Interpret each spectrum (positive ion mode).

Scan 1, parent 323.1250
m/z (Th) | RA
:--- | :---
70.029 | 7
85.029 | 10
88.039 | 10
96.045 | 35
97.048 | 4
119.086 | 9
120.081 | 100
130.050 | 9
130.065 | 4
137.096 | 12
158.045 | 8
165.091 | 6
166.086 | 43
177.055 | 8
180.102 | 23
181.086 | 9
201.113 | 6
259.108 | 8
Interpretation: Small ions: 137.096 C9H13O+, 130.050 C5H8NO3+, 120.081 C8H10N+, 119.086 C9H11+, 96.045 C5H6NO+, 88.039 C3H6NO2+, 85.029 C4H5O2+, 70.029 C3H4NO+. Ranked ion formulas (unconfirmed): C15H19N2O6+ (score 0.12, explains 97%). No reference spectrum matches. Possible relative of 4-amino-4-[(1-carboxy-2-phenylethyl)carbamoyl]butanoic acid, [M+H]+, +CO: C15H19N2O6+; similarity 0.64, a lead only. It comes off at 2.2 min.

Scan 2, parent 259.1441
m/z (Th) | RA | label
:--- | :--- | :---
85.029 | 21 | C4H5O2+
94.065 | 5 | C6H8N+
96.045 | 4 | C5H6NO+
110.060 | 9 | C6H8NO+
122.060 | 58 | C7H8NO+
122.096 | 8 | C8H12N+
123.117 | 4 | C9H15+
130.050 | 5 | 
136.112 | 33 | C9H14N+
149.024 | 4 | 
164.107 | 81 | C10H14NO+
165.111 | 4 | 
182.118 | 3 | 
185.045 | 3 | 
201.112 | 4 | 
224.165 | 3 | 
237.072 | 3 | 
259.144 | 100 | C15H19N2O2+ precursor
Interpretation: Likely formula C15H18N2O2 ([M+H]+, ion C15H19N2O2+). It comes off at 2.3 min.

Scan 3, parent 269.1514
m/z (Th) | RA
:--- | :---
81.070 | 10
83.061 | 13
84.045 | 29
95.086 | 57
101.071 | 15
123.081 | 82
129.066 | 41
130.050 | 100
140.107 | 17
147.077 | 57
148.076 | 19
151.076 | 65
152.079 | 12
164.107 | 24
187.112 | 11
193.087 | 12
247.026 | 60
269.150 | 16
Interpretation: Small ions: 164.107 C10H14NO+, 147.077 C5H11N2O3+, 140.107 C8H14NO+, 130.050 C5H8NO3+, 129.066 C5H9N2O2+, 123.081 C8H11O+, 101.071 C4H9N2O+, 95.086 C7H11+, 84.045 C4H6NO+, 83.061 C4H7N2+, 81.070 C6H9+. No formula scored well. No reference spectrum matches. It comes off at 2.3 min.

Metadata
Source: Homo sapiens
Mass spectrometer: Q Exactive
Study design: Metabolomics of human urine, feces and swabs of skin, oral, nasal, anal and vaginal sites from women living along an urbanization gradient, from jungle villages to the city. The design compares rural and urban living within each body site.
Clinical group: healthy
Method: C18 positive ESI, Q Exactive
Extract: methanol
Material: urine
Title: Amerindians UrbanizationGradient
Keywords: feces, urine, skin, urban
